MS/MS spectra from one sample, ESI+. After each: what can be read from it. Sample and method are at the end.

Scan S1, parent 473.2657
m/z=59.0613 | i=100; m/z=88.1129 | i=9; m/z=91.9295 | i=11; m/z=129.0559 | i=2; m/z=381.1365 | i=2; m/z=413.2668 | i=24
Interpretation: Small ions: 88.1129 C5H14N+, 59.0613 C2H7N2+. Tentative formulas, best first: C26H37N2O6+ 0.09. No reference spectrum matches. Observed at 8.0 min.

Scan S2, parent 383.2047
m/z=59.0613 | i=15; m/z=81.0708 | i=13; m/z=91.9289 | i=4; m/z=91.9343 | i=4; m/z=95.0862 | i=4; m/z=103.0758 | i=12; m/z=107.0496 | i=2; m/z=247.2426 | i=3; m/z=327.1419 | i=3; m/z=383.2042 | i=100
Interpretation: Ion formula probably C18H32NaO7+. This scan alone may not settle the call. Estimated probability 0.83. Observed at 7.8 min.
Fragment ions: 81.0708 C6H9+; 95.0862 C7H11+; 103.0758 C5H11O2+; 107.0496 C7H7O+; 327.1419 C14H24NaO7+ (C4H8 lost); 383.2042 C18H32NaO7+ (precursor)

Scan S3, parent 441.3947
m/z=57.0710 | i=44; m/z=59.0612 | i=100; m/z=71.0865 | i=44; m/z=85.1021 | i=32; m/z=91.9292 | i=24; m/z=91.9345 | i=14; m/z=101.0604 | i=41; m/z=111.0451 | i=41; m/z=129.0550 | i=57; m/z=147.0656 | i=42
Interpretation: Ion C27H53O4+, likely [M+H]+ of C27H52O4; structure open. Likely class: Fatty Acyls. Estimated probability 0.88. Observed at 8.1 min.
Fragment ions: 57.0710 C4H9+; 71.0865 C5H11+; 85.1021 C6H13+; 101.0604 C5H9O2+; 111.0451 C6H7O2+; 129.0550 C6H9O3+; 147.0656 C6H11O4+
Structure candidates for C27H52O4 [M+H]+, most likely first: CCCCCCCCCCCCCOC(=O)CCCCC(=O)OCCCCCCCC (in silico), p=0.14; not listed, p=0.86

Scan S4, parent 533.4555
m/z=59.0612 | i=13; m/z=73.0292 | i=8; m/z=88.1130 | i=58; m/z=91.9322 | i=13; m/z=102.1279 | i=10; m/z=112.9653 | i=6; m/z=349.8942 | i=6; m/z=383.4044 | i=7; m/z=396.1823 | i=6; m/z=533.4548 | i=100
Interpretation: Small ions: 102.1279 C6H16N+, 88.1130 C5H14N+, 73.0292 C3H5O2+, 59.0612 C2H7N2+. No formula scored well. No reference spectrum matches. Observed at 7.8 min.

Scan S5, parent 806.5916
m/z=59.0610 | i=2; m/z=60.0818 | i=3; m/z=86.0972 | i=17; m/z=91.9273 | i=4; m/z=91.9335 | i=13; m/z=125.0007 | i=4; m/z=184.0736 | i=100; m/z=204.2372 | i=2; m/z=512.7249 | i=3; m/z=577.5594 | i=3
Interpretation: A weak lead: PC 35:1;O2, C43H84NO10P, [M+H]+. Estimated probability 0.56. Observed at 7.4 min.
Fragment ions: 86.0972 C5H12N+; 184.0736 C5H15NO4P+

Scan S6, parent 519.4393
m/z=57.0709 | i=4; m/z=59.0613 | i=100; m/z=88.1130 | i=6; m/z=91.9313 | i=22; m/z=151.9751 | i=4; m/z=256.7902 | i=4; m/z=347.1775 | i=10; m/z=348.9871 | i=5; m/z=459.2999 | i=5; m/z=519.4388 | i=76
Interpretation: Ion formula C31H60NaO4+; adduct and structure open. Another ion of the same compound would help confirm this. Much of the strong signal is not assigned to this ion. Observed at 7.5 min.

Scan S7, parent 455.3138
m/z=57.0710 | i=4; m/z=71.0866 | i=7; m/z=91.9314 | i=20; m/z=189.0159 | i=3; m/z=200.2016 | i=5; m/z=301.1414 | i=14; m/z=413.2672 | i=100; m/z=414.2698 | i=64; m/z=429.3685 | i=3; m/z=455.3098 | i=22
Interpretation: Ion formula probably C27H44NaO4+. Estimated probability 0.58. Observed at 7.9 min.
Fragment ions: 57.0710 C4H9+; 71.0866 C5H11+; 301.1414 C16H22NaO4+; 413.2672 C24H38NaO4+ (C3H6 lost); 455.3098 C27H44NaO4+ (precursor)
Structure candidates for C27H44O4 [M+Na]+, most likely first: 1-O-hexadecyl 2-O-propan-2-yl benzene-1,2-dicarboxylate, CCCCCCCCCCCCCCCCOC(=O)c1ccccc1C(=O)OC(C)C, p=0.29; not listed, p=0.71

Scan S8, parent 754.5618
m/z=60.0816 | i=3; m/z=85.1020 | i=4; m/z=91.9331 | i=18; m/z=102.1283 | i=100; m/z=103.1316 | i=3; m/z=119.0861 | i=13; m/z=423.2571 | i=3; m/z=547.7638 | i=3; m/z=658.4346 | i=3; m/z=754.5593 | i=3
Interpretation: Small ions: 119.0861 C9H11+, 102.1283 C6H16N+. Tentative formulas, best first: C46H76NO7+ 0.18. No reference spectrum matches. Observed at 8.4 min.

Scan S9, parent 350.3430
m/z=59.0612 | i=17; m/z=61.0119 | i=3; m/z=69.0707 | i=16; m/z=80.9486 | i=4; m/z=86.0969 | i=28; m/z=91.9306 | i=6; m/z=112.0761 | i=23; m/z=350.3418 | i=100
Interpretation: Ion C23H44NO+, likely [M+H]+ of C23H43NO; structure open. Likely class: Piperidines. Estimated probability 0.86. Observed at 7.3 min.
Fragment ions: 69.0707 C5H9+; 86.0969 C5H12N+; 112.0761 C6H10NO+; 350.3418 C23H44NO+ (precursor)

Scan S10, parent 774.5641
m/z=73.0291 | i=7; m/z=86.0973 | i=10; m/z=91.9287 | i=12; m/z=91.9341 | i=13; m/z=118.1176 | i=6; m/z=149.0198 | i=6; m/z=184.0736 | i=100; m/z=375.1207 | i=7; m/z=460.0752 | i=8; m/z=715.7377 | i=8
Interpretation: Likely the lipid PC 34:2;O (C42H80NO9P, [M+H]+). Estimated probability 0.83. Observed at 7.9 min.
Fragment ions: 73.0291 C3H5O2+; 86.0973 C5H12N+; 184.0736 C5H15NO4P+

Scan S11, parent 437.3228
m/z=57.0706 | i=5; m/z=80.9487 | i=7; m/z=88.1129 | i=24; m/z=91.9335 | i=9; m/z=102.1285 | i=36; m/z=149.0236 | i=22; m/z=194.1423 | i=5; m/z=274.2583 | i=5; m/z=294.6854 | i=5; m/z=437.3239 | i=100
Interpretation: Small ions: 102.1285 C6H16N+, 88.1129 C5H14N+, 57.0706 C4H9+. No formula scored well. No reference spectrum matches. Observed at 7.7 min.

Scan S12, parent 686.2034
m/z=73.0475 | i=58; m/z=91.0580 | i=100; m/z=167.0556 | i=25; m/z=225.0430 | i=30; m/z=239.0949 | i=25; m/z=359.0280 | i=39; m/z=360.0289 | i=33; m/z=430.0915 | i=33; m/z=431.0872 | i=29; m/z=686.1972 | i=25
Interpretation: Likely siloxane background ion. Estimated probability 0.95. Observed at 7.5 min.

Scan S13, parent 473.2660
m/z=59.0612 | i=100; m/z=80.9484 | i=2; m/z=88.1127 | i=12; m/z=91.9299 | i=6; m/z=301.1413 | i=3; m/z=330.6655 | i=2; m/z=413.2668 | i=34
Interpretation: Small ions: 88.1127 C5H14N+, 59.0612 C2H7N2+. No formula scored well. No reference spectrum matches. Observed at 7.5 min.

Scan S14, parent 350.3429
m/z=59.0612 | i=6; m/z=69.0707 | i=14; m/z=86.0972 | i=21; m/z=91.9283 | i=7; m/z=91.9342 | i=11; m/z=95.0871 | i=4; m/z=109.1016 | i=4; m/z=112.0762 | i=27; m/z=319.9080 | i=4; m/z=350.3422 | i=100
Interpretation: Ion C23H44NO+, likely [M+H]+ of C23H43NO; structure open. Likely class: Piperidines. Estimated probability 0.81. Observed at 7.8 min.
Fragment ions: 69.0707 C5H9+; 86.0972 C5H12N+; 95.0871 C7H11+; 109.1016 C8H13+; 112.0762 C6H10NO+; 350.3422 C23H44NO+ (precursor)

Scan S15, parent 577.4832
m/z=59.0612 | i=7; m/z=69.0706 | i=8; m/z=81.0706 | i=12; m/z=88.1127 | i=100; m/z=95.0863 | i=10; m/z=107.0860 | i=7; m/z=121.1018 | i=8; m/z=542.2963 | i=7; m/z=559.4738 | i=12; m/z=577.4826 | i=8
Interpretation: Ion formula probably C36H65O5+. Another ion of the same compound would help confirm this. Much of the strong signal is not assigned to this ion. Observed at 7.4 min.

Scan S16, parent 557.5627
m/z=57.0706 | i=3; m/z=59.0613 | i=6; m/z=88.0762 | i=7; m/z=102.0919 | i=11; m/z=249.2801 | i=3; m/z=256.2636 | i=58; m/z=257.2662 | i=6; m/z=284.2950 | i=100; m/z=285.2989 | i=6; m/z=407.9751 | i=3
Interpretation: Tentative formulas, best first: C34H73N2O3+ 0.52. The first would be C34H72N2O3 as [M+H]+. Under C34H73N2O3+: main product ions: 284.2950 C18H38NO+, 256.2636 C16H34NO+, 102.0919 C5H12NO+, 88.0762 C4H10NO+, 59.0613 C2H7N2+. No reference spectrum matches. Observed at 7.4 min.

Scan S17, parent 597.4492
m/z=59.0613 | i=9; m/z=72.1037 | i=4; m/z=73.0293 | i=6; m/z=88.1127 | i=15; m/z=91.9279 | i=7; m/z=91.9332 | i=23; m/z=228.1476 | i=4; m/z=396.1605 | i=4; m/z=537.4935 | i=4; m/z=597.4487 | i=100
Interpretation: Ion formula probably C36H62NaO5+. Another ion of the same compound would help confirm this. Observed at 8.4 min.

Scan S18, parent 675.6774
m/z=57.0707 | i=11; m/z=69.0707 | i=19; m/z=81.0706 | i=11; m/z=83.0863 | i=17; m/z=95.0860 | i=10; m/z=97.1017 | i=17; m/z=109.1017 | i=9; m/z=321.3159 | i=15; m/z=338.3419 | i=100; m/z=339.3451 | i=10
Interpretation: Ion formula C44H87N2O2+; adduct and structure open. This scan alone may not settle the call. Estimated probability 0.91. Observed at 8.3 min.
Fragment ions: 57.0707 C4H9+; 69.0707 C5H9+; 81.0706 C6H9+; 83.0863 C6H11+; 95.0860 C7H11+; 97.1017 C7H13+; 109.1017 C8H13+; 321.3159 C22H41O+; 338.3419 C22H44NO+

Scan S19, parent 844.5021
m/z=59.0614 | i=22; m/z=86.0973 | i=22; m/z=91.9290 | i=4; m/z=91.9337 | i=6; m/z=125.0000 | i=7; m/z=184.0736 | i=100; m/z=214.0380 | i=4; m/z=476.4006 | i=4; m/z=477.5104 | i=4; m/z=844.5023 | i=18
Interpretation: Small ions: 86.0973 C5H12N+, 59.0614 C2H7N2+. No formula scored well. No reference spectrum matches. Observed at 8.4 min.

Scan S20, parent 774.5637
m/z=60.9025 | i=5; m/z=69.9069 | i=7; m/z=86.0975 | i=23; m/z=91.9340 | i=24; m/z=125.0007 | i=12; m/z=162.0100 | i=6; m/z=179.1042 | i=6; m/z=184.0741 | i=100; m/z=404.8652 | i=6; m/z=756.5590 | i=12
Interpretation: Likely the lipid PC 34:2;O (C42H80NO9P, [M+H]+). Estimated probability 0.86. Observed at 7.5 min.
Fragment ions: 86.0975 C5H12N+; 125.0007 C2H6O4P+; 184.0741 C5H15NO4P+; 756.5590 C42H79NO8P+ (H2O lost)

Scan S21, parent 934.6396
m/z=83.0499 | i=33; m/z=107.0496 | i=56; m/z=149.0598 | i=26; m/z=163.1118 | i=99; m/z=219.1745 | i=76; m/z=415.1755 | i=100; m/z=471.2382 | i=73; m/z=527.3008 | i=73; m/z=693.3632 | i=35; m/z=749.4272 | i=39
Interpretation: Likely CC(C)(C)c1cc(CCC(=O)OCC(CO)(COC(=O)CCc2cc(C(C)(C)C)c(O)c(C(C)(C)C)c2)COC(=O)CCc2cc(C(C)(C)C)c(O)c(C(C)(C)C)c2)cc(C(C)(C)C)c1O (C56H84O10, [M+NH4]+). Estimated probability 0.75. Observed at 7.6 min.
Fragment ions: 83.0499 C5H7O+; 107.0496 C7H7O+ hydroxybenzyl; 149.0598 C9H9O2+; 163.1118 C11H15O+; 219.1745 C15H23O+ (*Cc1cc(C(C)(C)C)c(O)c(C(C)(C)C)c1); 415.1755 C23H27O7+; 471.2382 C27H35O7+; 527.3008 C31H43O7+; 693.3632 C40H53O10+; 749.4272 C44H61O10+
Structure candidates for C56H84O10 [M+NH4]+, most likely first: CC(C)(C)c1cc(CCC(=O)OCC(CO)(COC(=O)CCc2cc(C(C)(C)C)c(O)c(C(C)(C)C)c2)COC(=O)CCc2cc(C(C)(C)C)c(O)c(C(C)(C)C)c2)cc(C(C)(C)C)c1O, p=0.75; not listed, p=0.25

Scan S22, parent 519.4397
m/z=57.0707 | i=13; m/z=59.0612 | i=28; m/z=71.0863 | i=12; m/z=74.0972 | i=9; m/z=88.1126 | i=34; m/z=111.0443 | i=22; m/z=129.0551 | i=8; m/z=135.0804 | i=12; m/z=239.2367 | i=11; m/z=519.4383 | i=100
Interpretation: Ion C31H60NaO4+, likely [M+Na]+ of C31H60O4; structure open. Another ion of the same compound would help confirm this. Estimated probability 0.77. Observed at 8.3 min.
Fragment ions: 57.0707 C4H9+; 71.0863 C5H11+; 111.0443 C6H7O2+; 129.0551 C6H9O3+; 135.0804 C9H11O+; 239.2367 C16H31O+; 519.4383 C31H60NaO4+ (precursor)

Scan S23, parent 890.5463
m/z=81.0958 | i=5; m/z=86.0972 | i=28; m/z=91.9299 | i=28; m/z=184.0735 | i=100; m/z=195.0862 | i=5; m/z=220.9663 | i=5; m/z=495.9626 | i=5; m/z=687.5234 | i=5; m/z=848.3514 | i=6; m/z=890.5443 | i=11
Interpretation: Ion formula probably C47H82NNaO11P+. Another ion of the same compound would help confirm this. Estimated probability 0.75. Observed at 8.1 min.
Fragment ions: 86.0972 C5H12N+; 195.0862 C7H15O6+; 890.5443 C47H82NNaO11P+ (precursor)

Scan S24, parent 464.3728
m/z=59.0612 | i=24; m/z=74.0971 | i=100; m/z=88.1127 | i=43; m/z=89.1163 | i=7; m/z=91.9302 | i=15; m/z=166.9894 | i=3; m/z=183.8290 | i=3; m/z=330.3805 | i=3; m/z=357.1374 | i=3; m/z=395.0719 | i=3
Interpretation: Ion formula probably C28H50NO4+. This scan alone may not settle the call. Estimated probability 0.82. Observed at 7.7 min.
Fragment ions: 74.0971 C4H12N+; 88.1127 C5H14N+

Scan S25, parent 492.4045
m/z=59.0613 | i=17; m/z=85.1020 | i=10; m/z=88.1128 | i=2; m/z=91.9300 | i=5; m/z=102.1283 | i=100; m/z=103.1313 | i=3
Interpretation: Ion formula probably C30H54NO4+. Estimated probability 0.65. Observed at 7.6 min.
Fragment ions: 85.1020 C6H13+; 102.1283 C6H16N+

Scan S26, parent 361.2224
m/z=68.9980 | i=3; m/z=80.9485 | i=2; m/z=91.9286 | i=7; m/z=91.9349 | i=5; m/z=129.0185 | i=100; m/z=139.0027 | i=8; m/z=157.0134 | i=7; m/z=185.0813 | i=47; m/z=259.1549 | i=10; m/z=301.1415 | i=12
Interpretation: Likely Tributyl citrate, CCCCOC(=O)CC(O)(CC(=O)OCCCC)C(=O)OCCCC or a close isomer (C18H32O7, [M+H]+). Likely class: Carboxylic acids and derivatives. Estimated probability 0.89. Observed at 7.4 min.
Fragment ions: 129.0185 C5H5O4+; 157.0134 C6H5O5+; 185.0813 C9H13O4+; 259.1549 C13H23O5+
Structure candidates for C18H32O7 [M+H]+, most likely first: Tributyl citrate, CCCCOC(=O)CC(O)(CC(=O)OCCCC)C(=O)OCCCC, p=0.44; tris(2-methylpropyl) 2-hydroxypropane-1,2,3-tricarboxylate, CC(C)COC(=O)CC(O)(CC(=O)OCC(C)C)C(=O)OCC(C)C, p=0.05; not listed, p=0.51

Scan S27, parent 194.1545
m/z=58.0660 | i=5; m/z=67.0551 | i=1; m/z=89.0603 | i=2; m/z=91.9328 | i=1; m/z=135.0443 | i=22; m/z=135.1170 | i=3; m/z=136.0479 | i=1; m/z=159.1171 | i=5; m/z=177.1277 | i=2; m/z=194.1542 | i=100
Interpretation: Ion C12H20NO+, likely [M+H]+ of C12H19NO; structure open. Observed at 8.1 min.

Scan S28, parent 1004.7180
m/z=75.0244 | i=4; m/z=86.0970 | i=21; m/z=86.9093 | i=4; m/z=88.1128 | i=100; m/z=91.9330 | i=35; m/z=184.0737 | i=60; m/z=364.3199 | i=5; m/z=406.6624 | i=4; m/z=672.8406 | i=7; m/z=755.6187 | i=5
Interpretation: Small ions: 88.1128 C5H14N+, 86.0970 C5H12N+. No formula scored well. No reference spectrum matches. Observed at 7.6 min.

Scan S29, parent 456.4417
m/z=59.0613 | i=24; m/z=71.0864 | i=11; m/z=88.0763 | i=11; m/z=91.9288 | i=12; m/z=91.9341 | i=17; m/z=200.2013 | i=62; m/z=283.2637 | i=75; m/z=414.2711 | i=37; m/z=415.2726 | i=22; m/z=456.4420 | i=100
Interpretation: Small ions: 88.0763 C4H10NO+, 71.0864 C5H11+, 59.0613 C2H7N2+. No formula scored well. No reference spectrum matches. Observed at 7.8 min.

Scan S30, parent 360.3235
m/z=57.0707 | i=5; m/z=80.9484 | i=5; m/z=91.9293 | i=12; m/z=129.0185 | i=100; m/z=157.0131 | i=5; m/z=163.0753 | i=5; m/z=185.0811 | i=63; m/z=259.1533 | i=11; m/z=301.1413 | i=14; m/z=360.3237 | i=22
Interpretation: Ion formula C22H43NNaO+; adduct and structure open. Another ion of the same compound would help confirm this. Observed at 8.3 min.

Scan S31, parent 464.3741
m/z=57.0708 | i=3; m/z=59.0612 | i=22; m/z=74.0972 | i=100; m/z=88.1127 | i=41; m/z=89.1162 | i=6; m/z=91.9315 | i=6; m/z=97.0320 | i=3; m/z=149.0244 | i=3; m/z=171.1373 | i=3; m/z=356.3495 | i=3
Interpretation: Ion formula probably C28H50NO4+. This scan alone may not settle the call. Estimated probability 0.77. Observed at 7.3 min.
Fragment ions: 74.0972 C4H12N+; 88.1127 C5H14N+

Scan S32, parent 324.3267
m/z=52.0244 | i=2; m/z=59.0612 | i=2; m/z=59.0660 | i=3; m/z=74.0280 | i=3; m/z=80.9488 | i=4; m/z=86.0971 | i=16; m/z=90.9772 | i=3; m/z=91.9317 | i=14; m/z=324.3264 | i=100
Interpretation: Ion C21H42NO+, likely [M+H]+ of C21H41NO; structure open. Observed at 7.8 min.

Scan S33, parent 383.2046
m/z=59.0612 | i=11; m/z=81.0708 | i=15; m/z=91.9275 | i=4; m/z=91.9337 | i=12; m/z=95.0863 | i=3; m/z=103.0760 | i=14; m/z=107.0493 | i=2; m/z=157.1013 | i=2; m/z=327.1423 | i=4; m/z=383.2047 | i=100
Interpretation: Tentatively Tributyl citrate, CCCCOC(=O)CC(O)(CC(=O)OCCCC)C(=O)OCCCC (C18H32O7, [M+Na]+). This scan alone may not settle the call. Estimated probability 0.68. Observed at 7.4 min.
Fragment ions: 81.0708 C6H9+; 95.0863 C7H11+; 103.0760 C5H11O2+; 107.0493 C7H7O+; 157.1013 C12H13+; 327.1423 C14H24NaO7+ (C4H8 lost); 383.2047 C18H32NaO7+ (precursor)
Structure candidates for C18H32O7 [M+Na]+, most likely first: Tributyl citrate, CCCCOC(=O)CC(O)(CC(=O)OCCCC)C(=O)OCCCC, p=0.68; not listed, p=0.32

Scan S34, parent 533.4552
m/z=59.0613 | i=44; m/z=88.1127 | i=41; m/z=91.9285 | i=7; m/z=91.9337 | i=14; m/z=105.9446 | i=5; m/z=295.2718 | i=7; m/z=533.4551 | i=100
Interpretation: Ion formula C32H62NaO4+; adduct and structure open. Another ion of the same compound would help confirm this. Observed at 7.2 min.

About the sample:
Sample origin: Homo sapiens
Mass spectrometer: Q-Exactive
Preparation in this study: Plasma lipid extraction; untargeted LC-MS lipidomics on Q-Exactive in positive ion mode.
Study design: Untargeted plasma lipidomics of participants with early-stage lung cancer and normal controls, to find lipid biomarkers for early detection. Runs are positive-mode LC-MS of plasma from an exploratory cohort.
Clinical group: early-stage lung cancer
Method: positive mode LC-MS, Q-Exactive
Material: plasma
Data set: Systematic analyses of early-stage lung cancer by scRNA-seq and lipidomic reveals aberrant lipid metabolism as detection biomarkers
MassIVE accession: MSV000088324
